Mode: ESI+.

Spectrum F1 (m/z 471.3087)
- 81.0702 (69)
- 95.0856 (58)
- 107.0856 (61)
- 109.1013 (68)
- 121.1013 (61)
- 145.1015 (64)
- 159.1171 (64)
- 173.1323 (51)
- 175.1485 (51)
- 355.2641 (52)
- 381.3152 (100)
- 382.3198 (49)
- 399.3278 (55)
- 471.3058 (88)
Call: C27H44NaO5+; most likely C27H44O5 as [M+Na]+. No structure assigned. Observed at 4.4 min.
Structure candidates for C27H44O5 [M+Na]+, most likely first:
C=CCOC(=O)CCC(C)C1CCC2C3C(O)CC4CC(O)CCC4(C)C3CC(O)C12C 14%
CC(=CCCC(C)C1CCC2C3C(O)CC4CC(O)CCC4(C)C3CC(O)C12C)C(=O)O 6%
not listed 80%
Peak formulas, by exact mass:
471.3058 C27H44NaO5+ precursor
355.2641 C24H35O2+
175.1485 C13H19+
173.1323 C13H17+
159.1171 C12H15+
145.1015 C11H13+
121.1013 C9H13+
109.1013 C8H13+
107.0856 C8H11+
95.0856 C7H11+
81.0702 C6H9+

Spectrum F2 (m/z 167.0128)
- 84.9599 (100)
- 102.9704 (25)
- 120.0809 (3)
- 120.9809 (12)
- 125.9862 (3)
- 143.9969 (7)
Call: Reads as inorganic or metal-containing ion. Observed at 4.3 min.

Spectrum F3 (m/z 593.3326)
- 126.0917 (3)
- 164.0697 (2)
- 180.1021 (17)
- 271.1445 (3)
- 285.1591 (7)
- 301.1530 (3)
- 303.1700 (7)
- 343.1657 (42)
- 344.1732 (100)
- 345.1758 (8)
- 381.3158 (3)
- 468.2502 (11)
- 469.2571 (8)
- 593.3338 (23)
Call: [M+H]+ of C33H44N4O6; best candidate, uncertain: Urobilinogen, CCC1=C(C)C(Cc2[nH]c(Cc3[nH]c(CC4NC(=O)C(C)=C4CC)c(C)c3CCC(=O)O)c(CCC(=O)O)c2C)NC1=O. Likely class: Tetrapyrroles and derivatives. Observed at 4.4 min.
Structure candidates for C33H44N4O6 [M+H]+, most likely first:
Urobilinogen, CCC1=C(C)C(Cc2[nH]c(Cc3[nH]c(CC4NC(=O)C(C)=C4CC)c(C)c3CCC(=O)O)c(CCC(=O)O)c2C)NC1=O 60%
CCC=C(C)C(Cc1[nH]c(C=C2N=C(CC3NC(=O)C(C)=C3CC)C(C)=C2CCC(=O)O)c(CCC(=O)O)c1C)NC=O 5%
not listed 35%
Peak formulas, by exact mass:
593.3338 C33H45N4O6+ precursor
469.2571 C28H37O6+
468.2502 C26H34N3O5+
344.1732 C19H24N2O4+•
343.1657 C19H23N2O4+
303.1700 C17H23N2O3+
285.1591 C17H21N2O2+
180.1021 C10H14NO2+

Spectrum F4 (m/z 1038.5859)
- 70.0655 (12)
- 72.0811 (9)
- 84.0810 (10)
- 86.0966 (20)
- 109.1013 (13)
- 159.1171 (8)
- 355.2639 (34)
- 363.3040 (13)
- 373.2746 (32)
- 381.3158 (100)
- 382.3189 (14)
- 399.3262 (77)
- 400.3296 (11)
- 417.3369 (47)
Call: Best ion formula, uncertain: C50H88NO21+. Likely class: Steroids and steroid derivatives. Observed at 4.4 min.
Peak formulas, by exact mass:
417.3369 C27H45O3+
399.3262 C27H43O2+
381.3158 C27H41O+
373.2746 C24H37O3+
363.3040 C27H39+
355.2639 C24H35O2+
159.1171 C12H15+
109.1013 C8H13+

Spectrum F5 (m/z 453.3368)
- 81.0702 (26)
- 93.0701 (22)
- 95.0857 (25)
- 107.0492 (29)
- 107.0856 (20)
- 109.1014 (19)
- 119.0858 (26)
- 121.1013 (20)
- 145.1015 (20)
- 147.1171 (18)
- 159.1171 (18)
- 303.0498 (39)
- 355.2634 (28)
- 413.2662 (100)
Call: Composition C30H45O3+; not identified further. Observed at 4.3 min.
Peak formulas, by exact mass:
355.2634 C24H35O2+ (loss of C6H10O)
159.1171 C12H15+
147.1171 C11H15+
145.1015 C11H13+
121.1013 C9H13+
119.0858 C9H11+
109.1014 C8H13+
107.0856 C8H11+
107.0492 C7H7O+
95.0857 C7H11+
93.0701 C7H9+
81.0702 C6H9+

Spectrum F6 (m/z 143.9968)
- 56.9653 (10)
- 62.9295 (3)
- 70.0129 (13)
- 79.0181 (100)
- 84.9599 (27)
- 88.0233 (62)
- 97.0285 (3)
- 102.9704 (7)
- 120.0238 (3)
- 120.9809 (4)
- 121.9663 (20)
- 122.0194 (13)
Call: Reads as inorganic or metal-containing ion. A better scan would help confirm this. Observed at 4.4 min.

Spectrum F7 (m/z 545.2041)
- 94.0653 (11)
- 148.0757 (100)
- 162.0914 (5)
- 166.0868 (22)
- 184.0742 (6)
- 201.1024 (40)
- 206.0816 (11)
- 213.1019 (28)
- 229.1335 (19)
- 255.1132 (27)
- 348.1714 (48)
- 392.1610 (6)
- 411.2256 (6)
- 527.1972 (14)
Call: By mass alone: 94.0653 C6H8N+. Candidate ion formulas, none certain: C34H29N2O5+ (94% of fragment height). Observed at 4.3 min.

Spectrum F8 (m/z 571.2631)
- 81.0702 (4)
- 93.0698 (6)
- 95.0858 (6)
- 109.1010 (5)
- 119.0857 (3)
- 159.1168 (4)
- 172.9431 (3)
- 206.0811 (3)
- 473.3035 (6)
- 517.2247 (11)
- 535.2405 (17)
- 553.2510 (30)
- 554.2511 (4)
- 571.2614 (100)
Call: Mass differences fit H2O to 553.2510, 2 H2O to 535.2405. By mass alone: 159.1168 C12H15+, 119.0857 C9H11+, 109.1010 C8H13+, 95.0858 C7H11+, 93.0698 C7H9+, 81.0702 C6H9+. Observed at 4.4 min.

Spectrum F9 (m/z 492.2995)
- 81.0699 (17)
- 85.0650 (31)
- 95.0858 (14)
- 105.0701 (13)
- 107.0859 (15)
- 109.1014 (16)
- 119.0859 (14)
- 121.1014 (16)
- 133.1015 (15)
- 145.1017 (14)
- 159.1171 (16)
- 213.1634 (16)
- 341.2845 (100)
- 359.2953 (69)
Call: C24H46NO7S+; most likely C24H42O7S as [M+NH4]+. No structure assigned. Observed at 4.4 min.
Structure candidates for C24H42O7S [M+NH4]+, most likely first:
Petromyzonol sulfate, CC(CCCOS(=O)(=O)O)C1CCC2C3C(O)CC4CC(O)CCC4(C)C3CC(O)C12C 8%
CC(CCCO)C1CCC2C3C(O)CC4CC(OS(=O)(=O)O)CCC4(C)C3CC(O)C12C (in silico) 7%
CC(CCCO)C1CCC2C3C(OS(=O)(=O)O)CC4CC(O)CCC4(C)C3CC(O)C12C (in silico) 3%
not listed 82%
Peak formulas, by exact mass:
213.1634 C16H21+
159.1171 C12H15+
145.1017 C11H13+
133.1015 C10H13+
121.1014 C9H13+
119.0859 C9H11+
109.1014 C8H13+
107.0859 C8H11+
105.0701 C8H9+
95.0858 C7H11+
85.0650 C5H9O+
81.0699 C6H9+

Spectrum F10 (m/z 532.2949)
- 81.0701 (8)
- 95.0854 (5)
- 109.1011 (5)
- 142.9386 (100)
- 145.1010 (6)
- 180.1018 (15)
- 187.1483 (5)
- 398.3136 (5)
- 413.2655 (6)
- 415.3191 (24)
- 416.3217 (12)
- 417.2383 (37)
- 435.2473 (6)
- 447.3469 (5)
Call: By mass alone: 145.1010 C11H13+, 109.1011 C8H13+, 95.0854 C7H11+, 81.0701 C6H9+. Observed at 4.3 min.

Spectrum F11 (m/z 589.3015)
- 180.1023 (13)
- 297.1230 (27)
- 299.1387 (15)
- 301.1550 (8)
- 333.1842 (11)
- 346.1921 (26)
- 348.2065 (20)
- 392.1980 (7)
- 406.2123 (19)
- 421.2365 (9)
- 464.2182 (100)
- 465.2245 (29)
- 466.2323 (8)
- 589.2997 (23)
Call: C33H41N4O6+; most likely C33H40N4O6 as [M+H]+. No structure assigned. Likely class: Tetrapyrroles and derivatives. Observed at 4.3 min.
Structure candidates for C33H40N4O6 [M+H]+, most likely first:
CC=C1C(=CC2=NC(=Cc3[nH]c(CC4NC(=O)C(CC)=C4C)c(C)c3CCC(=O)O)C(CCC(=O)O)=C2C)NC(=O)C1C (in silico) 10%
not listed 90%
Peak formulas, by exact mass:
589.2997 C33H41N4O6+ precursor
466.2323 C26H32N3O5+
465.2245 C26H31N3O5+•
464.2182 C26H30N3O5+
406.2123 C24H28N3O3+
392.1980 C23H26N3O3+
348.2065 C22H26N3O+
346.1921 C22H24N3O+
333.1842 C23H25O2+
301.1550 C17H21N2O3+
299.1387 C17H19N2O3+
297.1230 C17H17N2O3+
180.1023 C10H14NO2+

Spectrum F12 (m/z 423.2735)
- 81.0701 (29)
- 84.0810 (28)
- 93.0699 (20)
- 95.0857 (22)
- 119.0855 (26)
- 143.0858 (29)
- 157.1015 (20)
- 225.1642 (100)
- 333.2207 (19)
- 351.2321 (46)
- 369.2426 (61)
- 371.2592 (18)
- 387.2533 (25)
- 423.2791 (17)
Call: Mass differences fit 2 H2O to 387.2533, 3 H2O to 369.2426. By mass alone: 157.1015 C12H13+, 143.0858 C11H11+, 119.0855 C9H11+, 95.0857 C7H11+, 93.0699 C7H9+, 84.0810 C5H10N+, 81.0701 C6H9+. Possible markers: 84.0810 (lysine or pipecolate immonium). Observed at 4.3 min.

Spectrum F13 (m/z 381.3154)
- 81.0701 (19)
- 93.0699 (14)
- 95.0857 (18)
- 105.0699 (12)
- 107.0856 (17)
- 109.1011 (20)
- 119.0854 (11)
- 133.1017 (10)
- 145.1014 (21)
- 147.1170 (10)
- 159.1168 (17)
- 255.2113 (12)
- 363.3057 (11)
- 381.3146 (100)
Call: Mass differences fit H2O to 363.3057. By mass alone: 159.1168 C12H15+, 147.1170 C11H15+, 145.1014 C11H13+, 133.1017 C10H13+, 119.0854 C9H11+, 109.1011 C8H13+, 107.0856 C8H11+, 105.0699 C8H9+, 95.0857 C7H11+, 93.0699 C7H9+, 81.0701 C6H9+. Observed at 4.4 min.

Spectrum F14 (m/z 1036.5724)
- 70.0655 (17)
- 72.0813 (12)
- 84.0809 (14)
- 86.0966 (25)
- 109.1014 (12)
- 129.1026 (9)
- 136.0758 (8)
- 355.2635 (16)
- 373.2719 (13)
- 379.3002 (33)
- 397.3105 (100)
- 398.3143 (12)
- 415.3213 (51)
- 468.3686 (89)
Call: By mass alone: 129.1026 C6H13N2O+, 109.1014 C8H13+, 86.0966 C5H12N+, 84.0809 C5H10N+, 72.0813 C4H10N+, 70.0655 C4H8N+. Possible markers: 86.0966 (leucine or isoleucine immonium), 70.0655 (proline immonium). Observed at 4.3 min.

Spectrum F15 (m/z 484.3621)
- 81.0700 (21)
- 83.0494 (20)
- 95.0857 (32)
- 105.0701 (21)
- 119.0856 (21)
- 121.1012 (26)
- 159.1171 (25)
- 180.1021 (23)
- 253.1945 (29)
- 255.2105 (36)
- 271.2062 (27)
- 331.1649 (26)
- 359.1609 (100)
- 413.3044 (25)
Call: Best ion formula, uncertain: C27H50NO6+. Another ion of the same compound would help confirm this. Observed at 4.3 min.
Peak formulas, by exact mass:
413.3044 C27H41O3+ (loss of H9NO3)
255.2105 C19H27+
253.1945 C19H25+
180.1021 C10H14NO2+
159.1171 C12H15+
121.1012 C9H13+
119.0856 C9H11+
105.0701 C8H9+
95.0857 C7H11+
83.0494 C5H7O+
81.0700 C6H9+
